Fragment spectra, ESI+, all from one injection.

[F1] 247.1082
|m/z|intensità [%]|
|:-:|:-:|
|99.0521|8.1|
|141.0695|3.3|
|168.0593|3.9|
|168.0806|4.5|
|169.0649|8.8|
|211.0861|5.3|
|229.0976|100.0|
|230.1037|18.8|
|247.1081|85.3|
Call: Ion C13H15N2O3+, likely [M+H]+ of C13H14N2O3; structure open. Confidence 0.89. Elutes at 6.3 min.
Peak assignments: 168.0806 C12H10N+ (loss of CH5NO3); 169.0649 C12H9O+ (loss of CH6N2O2); 211.0861 C13H11N2O+ (loss of 2 H2O); 229.0976 C13H13N2O2+ (loss of H2O); 247.1081 C13H15N2O3+ precursor

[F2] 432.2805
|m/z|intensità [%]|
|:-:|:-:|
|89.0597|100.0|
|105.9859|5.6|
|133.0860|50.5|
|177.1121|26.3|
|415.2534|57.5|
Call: [M+NH4]+ of C18H38O10, probably Nonaethylene glycol, OCCOCCOCCOCCOCCOCCOCCOCCOCCO. Likely class: Organooxygen compounds. Confidence 0.87. Elutes at 6.4 min.
Chance of each structure for C18H38O10 [M+NH4]+: Nonaethylene glycol, OCCOCCOCCOCCOCCOCCOCCOCCOCCO 0.87; not listed 0.13
Peak assignments: 89.0597 C4H9O2+ (*CCOCCO); 133.0860 C6H13O3+ (*CCOCCOCCO); 177.1121 C8H17O4+ (*CCOCCOCCOCCO); 415.2534 C18H39O10+ (loss of NH3)

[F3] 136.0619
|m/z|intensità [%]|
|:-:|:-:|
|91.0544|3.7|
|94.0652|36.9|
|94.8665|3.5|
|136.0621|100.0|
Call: Ion formula probably C5H6N5+. Elutes at 6.7 min.

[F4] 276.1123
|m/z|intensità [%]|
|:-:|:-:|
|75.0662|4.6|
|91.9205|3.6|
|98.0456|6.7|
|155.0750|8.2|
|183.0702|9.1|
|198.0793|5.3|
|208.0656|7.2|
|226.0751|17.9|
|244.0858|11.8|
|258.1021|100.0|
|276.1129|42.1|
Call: Reads as metal adduct ion. Confidence 0.51. Elutes at 7.3 min.

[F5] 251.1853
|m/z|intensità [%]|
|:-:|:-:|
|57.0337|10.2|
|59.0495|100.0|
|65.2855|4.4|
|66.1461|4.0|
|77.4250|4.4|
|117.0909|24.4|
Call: [M+H]+ of C12H26O5; best candidate, uncertain: Tetrapropylene glycol, CC(O)COC(C)COC(C)COC(C)CO. Likely class: Organooxygen compounds. Confidence 0.54. Elutes at 7.6 min.
Chance of each structure for C12H26O5 [M+H]+: Tetrapropylene glycol, CC(O)COC(C)COC(C)COC(C)CO 0.54; CC(O)COCC(C)OC(C)COCC(C)O 0.07; 1-[2-[2-(2-hydroxypropoxy)propoxy]propoxy]propan-2-ol, CC(O)COCC(C)OCC(C)OCC(C)O 0.06; 3-[3-[3-(3-hydroxypropoxy)propoxy]propoxy]propan-1-ol, OCCCOCCCOCCCOCCCO 0.04; not listed 0.29
Peak assignments: 57.0337 C3H5O+; 59.0495 C3H7O+; 117.0909 C6H13O2+

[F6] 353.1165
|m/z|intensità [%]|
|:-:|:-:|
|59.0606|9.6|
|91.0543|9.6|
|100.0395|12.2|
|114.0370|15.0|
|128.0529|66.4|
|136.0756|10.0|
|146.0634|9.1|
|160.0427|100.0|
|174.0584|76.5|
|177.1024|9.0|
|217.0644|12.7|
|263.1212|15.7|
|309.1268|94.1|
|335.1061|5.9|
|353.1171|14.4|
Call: [M+H]+ of C16H20N2O5S, probably Benzylpenicilloic acid, CC1(C)SC(C(NC(=O)Cc2ccccc2)C(=O)O)NC1C(=O)O. Likely class: Carboxylic acids and derivatives. Confidence 0.70. Elutes at 8.1 min.
Chance of each structure for C16H20N2O5S [M+H]+: Benzylpenicilloic acid, CC1(C)SC(C(NC(=O)Cc2ccccc2)C(=O)O)NC1C(=O)O 0.70; CC1(C)C(C(=O)O)N2C(=O)C(NC(=O)Cc3ccccc3)C2[SH]1O 0.07; not listed 0.23
Peak assignments: 59.0606 C2H7N2+; 91.0543 C7H7+ benzyl/tropylium; 100.0395 C4H6NO2+; 114.0370 C5H8NS+; 128.0529 C6H10NS+; 136.0756 C8H10NO+ (*NC(=O)Cc1ccccc1); 146.0634 C6H12NOS+; 160.0427 C6H10NO2S+ (*C1NC(C(=O)O)C(C)(C)S1); 174.0584 C7H12NO2S+; 177.1024 C10H13N2O+; 217.0644 C8H13N2O3S+; 263.1212 C14H19N2OS+ (loss of C2H2O4); 309.1268 C15H21N2O3S+ (loss of CO2); 335.1061 C16H19N2O4S+ (loss of H2O); 353.1171 C16H21N2O5S+ precursor

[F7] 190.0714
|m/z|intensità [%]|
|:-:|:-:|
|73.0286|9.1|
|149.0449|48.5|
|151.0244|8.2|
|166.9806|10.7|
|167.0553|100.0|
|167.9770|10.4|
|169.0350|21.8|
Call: Reads as siloxane background ion. Confidence 0.95. Elutes at 8.2 min.

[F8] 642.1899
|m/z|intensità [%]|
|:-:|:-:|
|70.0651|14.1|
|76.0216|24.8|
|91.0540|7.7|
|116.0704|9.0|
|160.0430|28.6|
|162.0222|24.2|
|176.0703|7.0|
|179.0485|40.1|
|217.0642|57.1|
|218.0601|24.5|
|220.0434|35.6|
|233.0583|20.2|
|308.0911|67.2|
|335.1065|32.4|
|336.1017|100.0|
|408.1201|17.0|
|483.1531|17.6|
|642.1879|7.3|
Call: Ion C26H36N5O10S2+, likely [M+H]+ of C26H35N5O10S2; structure open. Likely class: Carboxylic acids and derivatives. Confidence 0.76. Elutes at 8.2 min.
Peak assignments: 70.0651 C4H8N+; 76.0216 C2H6NS+; 91.0540 C7H7+; 116.0704 C5H10NO2+; 160.0430 C6H10NO2S+; 162.0222 C5H8NO3S+; 176.0703 C10H10NO2+; 220.0434 C11H10NO2S+; 483.1531 C24H27N4O3S2+; 642.1879 C26H36N5O10S2+ precursor

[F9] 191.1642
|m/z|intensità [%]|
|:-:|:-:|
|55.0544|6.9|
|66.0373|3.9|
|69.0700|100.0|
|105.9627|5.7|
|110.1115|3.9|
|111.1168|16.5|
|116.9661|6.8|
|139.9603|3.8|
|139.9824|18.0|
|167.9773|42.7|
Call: Ion C10H23O3+, likely [M+H]+ of C10H22O3; structure open. Confidence 0.81. Elutes at 8.7 min.
Chance of each structure for C10H22O3 [M+H]+: 8-(2-hydroxyethoxy)octan-1-ol, OCCCCCCCCOCCO 0.18; not listed 0.82
Peak assignments: 55.0544 C4H7+; 69.0700 C5H9+; 111.1168 C8H15+ (loss of C2H8O3)

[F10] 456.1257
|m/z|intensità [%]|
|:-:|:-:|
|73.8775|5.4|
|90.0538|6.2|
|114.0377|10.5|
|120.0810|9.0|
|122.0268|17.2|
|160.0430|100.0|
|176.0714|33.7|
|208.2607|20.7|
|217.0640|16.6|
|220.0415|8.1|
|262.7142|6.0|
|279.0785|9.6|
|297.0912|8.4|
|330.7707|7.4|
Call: [M+H]+ of C19H25N3O6S2; a weak lead is benzylpenicilloyl-cysteine, CC1(C)SC(C(NC(=O)Cc2ccccc2)C(=O)NC(CS)C(=O)O)NC1C(=O)O or something close to it. Likely class: Carboxylic acids and derivatives. Confidence 0.58. Elutes at 9.5 min.
Chance of each structure for C19H25N3O6S2 [M+H]+: benzylpenicilloyl-cysteine, CC1(C)SC(C(NC(=O)Cc2ccccc2)C(=O)NC(CS)C(=O)O)NC1C(=O)O 0.58; not listed 0.42
Peak assignments: 114.0377 C5H8NS+; 120.0810 C8H10N+; 122.0268 C3H8NO2S+; 160.0430 C6H10NO2S+; 176.0714 C10H10NO2+; 297.0912 C13H17N2O4S+

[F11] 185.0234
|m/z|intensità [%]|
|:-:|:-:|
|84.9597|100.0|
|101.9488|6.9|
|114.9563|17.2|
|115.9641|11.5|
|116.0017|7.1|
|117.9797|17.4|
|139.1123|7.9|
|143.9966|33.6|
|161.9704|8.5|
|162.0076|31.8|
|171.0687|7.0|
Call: Reads as inorganic or metal-containing ion. Confidence 0.80. Elutes at 9.7 min.

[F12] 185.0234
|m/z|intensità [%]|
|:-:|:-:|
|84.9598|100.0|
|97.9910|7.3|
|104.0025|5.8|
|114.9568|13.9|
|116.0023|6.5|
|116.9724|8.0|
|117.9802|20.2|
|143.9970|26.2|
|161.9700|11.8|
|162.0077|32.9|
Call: Reads as calcium adduct ion (CaC5H9N2O3+). Confidence 0.93. Elutes at 10.4 min.

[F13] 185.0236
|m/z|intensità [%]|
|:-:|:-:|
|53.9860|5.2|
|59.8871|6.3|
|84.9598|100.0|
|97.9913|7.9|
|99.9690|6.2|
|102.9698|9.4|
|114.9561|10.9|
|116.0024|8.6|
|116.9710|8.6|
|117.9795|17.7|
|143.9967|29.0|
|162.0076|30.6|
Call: Reads as calcium adduct ion (CaC5H9N2O3+). Confidence 0.93. Elutes at 11.9 min.

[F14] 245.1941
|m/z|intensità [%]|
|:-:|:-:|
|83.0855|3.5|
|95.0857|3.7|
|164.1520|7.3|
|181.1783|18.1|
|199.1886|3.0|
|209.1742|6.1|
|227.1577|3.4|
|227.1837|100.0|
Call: Ion formula probably C13H26NO3+. What was isolated is the M+1 isotope of that ion. Elutes at 12.4 min.

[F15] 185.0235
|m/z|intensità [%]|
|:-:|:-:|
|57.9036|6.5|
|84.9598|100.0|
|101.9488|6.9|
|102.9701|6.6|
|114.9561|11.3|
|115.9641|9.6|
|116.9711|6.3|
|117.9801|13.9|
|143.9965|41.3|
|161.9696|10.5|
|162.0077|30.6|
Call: Reads as calcium adduct ion (CaC5H9N2O3+). Confidence 0.93. Elutes at 12.8 min.

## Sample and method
Instrument: Q Exactive HF
Preparation in this study: Untargeted LC-MS on Q Exactive HF with data-dependent acquisition, reversed-phase and HILIC, positive mode.
This injection: method: reversed-phase LC, positive mode, DDA; run type: pooled QC
Project: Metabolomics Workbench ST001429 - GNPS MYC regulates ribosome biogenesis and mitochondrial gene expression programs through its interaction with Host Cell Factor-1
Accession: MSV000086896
